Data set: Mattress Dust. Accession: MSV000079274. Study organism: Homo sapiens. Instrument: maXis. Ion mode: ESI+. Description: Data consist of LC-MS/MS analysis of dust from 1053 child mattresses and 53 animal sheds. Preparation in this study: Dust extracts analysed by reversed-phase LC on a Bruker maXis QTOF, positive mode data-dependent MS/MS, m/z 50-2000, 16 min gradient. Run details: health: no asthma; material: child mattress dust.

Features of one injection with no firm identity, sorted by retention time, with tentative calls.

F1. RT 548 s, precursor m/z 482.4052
  133.0858 <100>
  177.1119 <63>
  283.1732 <61> [C12H27O7+]
  465.3745 <27> [C25H53O7+ (loss of NH3)]
  195.1210 <18> [C8H19O5+]
  284.1765 <14>
  183.2099 <13> [C13H27+]
  239.1483 <13> [C10H23O6+]
  271.2594 <12>
  178.1137 <8>
  134.0883 <8>
  127.1483 <6> [C9H19+]
  227.2333 <6>
  466.3801 <6>
  151.0955 <5> [C6H15O4+]
  221.1381 <5>
  117.0903 <5> [C6H13O2+]
  99.1195 <5>
-> Likely formula C25H52O7 ([M+NH4]+, ion C25H56NO7+). Estimated probability 0.86.
Structure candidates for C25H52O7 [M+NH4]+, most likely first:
  CCCCCCCCCCCCCOCCOCCOCCOCCOCCOCCO 0.24
  CCCCCCCCCCCC(C)OCCOCCOCCOCCOCCOCCO (in silico) 0.08
  not listed 0.68

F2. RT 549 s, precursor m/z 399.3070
  399.3069 <100> [C21H44NaO5+ (precursor)]
  311.2921 <14> [C20H39O2+ (loss of CH5NaO3)]
  312.2974 <2>
-> Tentatively 2-[2-[2-(2-tridecan-7-yloxyethoxy)ethoxy]ethoxy]ethanol, CCCCCCC(CCCCCC)OCCOCCOCCOCCO or a related isomer (C21H44O5, [M+Na]+). Another ion of the same compound would help confirm this. Estimated probability 0.52.

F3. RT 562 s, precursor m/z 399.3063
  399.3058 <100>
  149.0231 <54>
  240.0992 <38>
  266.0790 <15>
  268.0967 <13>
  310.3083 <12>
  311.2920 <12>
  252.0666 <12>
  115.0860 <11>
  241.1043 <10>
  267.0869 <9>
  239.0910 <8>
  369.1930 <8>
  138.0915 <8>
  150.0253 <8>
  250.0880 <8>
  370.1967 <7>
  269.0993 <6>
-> Ion formula C21H44NaO5+; adduct and structure open. Another ion of the same compound would help confirm this.

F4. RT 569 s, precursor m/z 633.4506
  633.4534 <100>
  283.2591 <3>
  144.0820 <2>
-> Best ion formula, uncertain: C32H66NaO10+. Another ion of the same compound would help confirm this.

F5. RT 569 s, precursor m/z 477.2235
  477.2240 <100> [C27H34NaO6+ (precursor)]
  279.0608 <79> [C15H12NaO4+]
  389.1708 <23>
  280.0631 <15>
  111.1160 <12> [C8H15+]
  171.0038 <9>
  390.1733 <8>
  91.0545 <4> [C7H7+]
  112.1200 <3>
-> Tentatively CC(C)C(=O)OCC(C)(C)C(OC(=O)c1ccccc1C(=O)OCc1ccccc1)C(C)C or a related isomer (C27H34O6, [M+Na]+). Estimated probability 0.56.
Structure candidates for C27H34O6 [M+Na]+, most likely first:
  CC(C)C(=O)OCC(C)(C)C(OC(=O)c1ccccc1C(=O)OCc1ccccc1)C(C)C 0.56
  CCCC(=O)OCC(C)(C)C(OC(=O)c1ccccc1C(=O)OCc1ccccc1)C(C)C 0.08
  CC(C)C(=O)OC(C(C)C)C(C)(C)COC(=O)c1ccccc1C(=O)OCc1ccccc1 (in silico) 0.03
  not listed 0.33

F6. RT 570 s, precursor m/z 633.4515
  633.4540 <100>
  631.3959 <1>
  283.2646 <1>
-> Best ion formula, uncertain: C32H66NaO10+. Another ion of the same compound would help confirm this.

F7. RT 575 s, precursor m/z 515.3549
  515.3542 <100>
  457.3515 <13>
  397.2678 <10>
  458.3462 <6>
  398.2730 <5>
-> Ion formula C26H52NaO8+; adduct and structure open. This scan alone may not settle the call. Estimated probability 0.92.

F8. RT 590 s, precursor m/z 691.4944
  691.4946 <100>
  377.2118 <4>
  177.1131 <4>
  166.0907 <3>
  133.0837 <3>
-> Best ion formula, uncertain: C35H72NaO11+. This scan alone may not settle the call.

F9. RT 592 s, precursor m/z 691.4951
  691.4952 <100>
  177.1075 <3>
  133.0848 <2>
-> Best ion formula, uncertain: C35H72NaO11+. Another ion of the same compound would help confirm this.

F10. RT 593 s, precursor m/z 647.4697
  647.4705 <100> [C33H68NaO10+ (precursor)]
  188.1010 <6>
  133.0863 <3>
  221.1359 <3> [C10H21O5+]
  144.0762 <3>
  177.1107 <2>
  377.2174 <2> [C16H34NaO8+]
-> Likely formula C33H68O10 ([M+Na]+, ion C33H68NaO10+). Estimated probability 0.74.
Structure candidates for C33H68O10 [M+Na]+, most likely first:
  CCCCCCCCCCCCCCCOCCOCCOCCOCCOCCOCCOCCOCCOCCO 0.39
  CCCCCCCCCCCCCOCCOCCOCCOCCOCCOCCOCCOCCOCCOCC 0.12
  CCCCCCCCCCCCOCC(C)OCC(C)OCC(C)OCCOCCOCCOCCOCCOCCO 0.05
  not listed 0.44

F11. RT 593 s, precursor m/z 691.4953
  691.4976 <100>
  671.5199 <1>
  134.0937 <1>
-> Best ion formula, uncertain: C35H72NaO11+. This scan alone may not settle the call.

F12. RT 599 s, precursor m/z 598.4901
  133.0859 <100>
  177.1115 <63>
  581.4650 <27> [C31H65O9+ (loss of NH3)]
  371.2273 <20> [C16H35O9+]
  221.1371 <18>
  211.2418 <18> [C15H31+]
  299.2918 <15> [C19H39O2+]
  582.4581 <12> [C30H64NO9+ (loss of CH4)]
  134.0892 <9>
  178.1143 <8>
  327.2012 <8> [C14H31O8+]
  598.4900 <8> [C31H68NO9+ (precursor)]
  155.1767 <7>
  265.1617 <7> [C12H25O6+]
  372.2310 <6>
  343.3185 <6>
  283.1729 <6> [C12H27O7+]
  127.1512 <5>
-> Tentatively CCCCCCCCCCCCCCCOCCOCCOCCOCCOCCOCCOCCOCCO or a related isomer (C31H64O9, [M+NH4]+). Class: Organooxygen compounds. Estimated probability 0.51.
Structure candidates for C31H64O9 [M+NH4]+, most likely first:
  CCCCCCCCCCCCCCCOCCOCCOCCOCCOCCOCCOCCOCCO 0.41
  not listed 0.59

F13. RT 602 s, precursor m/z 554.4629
  133.0860 <100>
  177.1111 <66>
  327.2007 <42> [C14H31O8+]
  239.1471 <15> [C10H23O6+]
  283.1712 <13>
  221.1355 <13>
  537.4325 <11> [C29H61O8+ (loss of NH3)]
  211.2393 <10>
  255.2688 <10> [C17H35O+]
  328.2010 <9>
  134.0892 <9>
  299.2919 <9> [C19H39O2+]
  538.4392 <8>
  141.1635 <7> [C10H21+]
  195.1204 <7> [C8H19O5+]
  111.1143 <6>
  554.4592 <6> [C29H64NO8+ (precursor)]
  178.1127 <6>
-> Tentatively CCCCCCCCCCCCCCCOCCOCCOCCOCCOCCOCCOCCO or a related isomer (C29H60O8, [M+NH4]+). Class: Organooxygen compounds. Estimated probability 0.55.
Structure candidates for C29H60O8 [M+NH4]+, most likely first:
  CCCCCCCCCCCCCCCOCCOCCOCCOCCOCCOCCOCCO 0.55
  not listed 0.45

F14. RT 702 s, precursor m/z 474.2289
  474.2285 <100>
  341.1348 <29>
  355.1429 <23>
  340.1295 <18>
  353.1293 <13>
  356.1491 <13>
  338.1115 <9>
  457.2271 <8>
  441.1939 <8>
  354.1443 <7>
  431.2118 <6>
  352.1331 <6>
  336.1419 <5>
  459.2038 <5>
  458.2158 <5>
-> Candidate ion formulas, none certain: C20H37NNaO10+ (score 0.13, explains 100%).

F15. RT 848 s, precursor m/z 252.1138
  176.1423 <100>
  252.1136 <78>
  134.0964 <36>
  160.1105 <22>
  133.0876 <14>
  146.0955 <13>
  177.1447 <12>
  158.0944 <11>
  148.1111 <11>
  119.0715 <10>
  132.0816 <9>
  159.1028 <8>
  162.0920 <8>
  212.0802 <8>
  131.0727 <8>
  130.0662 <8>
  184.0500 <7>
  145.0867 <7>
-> Candidate ion formulas, none certain: C14H19ClNO+ (score 0.27, explains 82%).

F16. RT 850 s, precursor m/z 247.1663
  124.0876 <100> [C6H10N3+]
  148.0869 <29> [C8H10N3+ (loss of C4H9N3)]
  107.0600 <10> [C6H7N2+]
  165.1123 <9> [C8H13N4+ (loss of C4H6N2)]
  125.0907 <7>
  189.1135 <4>
  149.0901 <3>
-> Best ion formula, uncertain: C12H19N6+. Estimated probability 0.74.
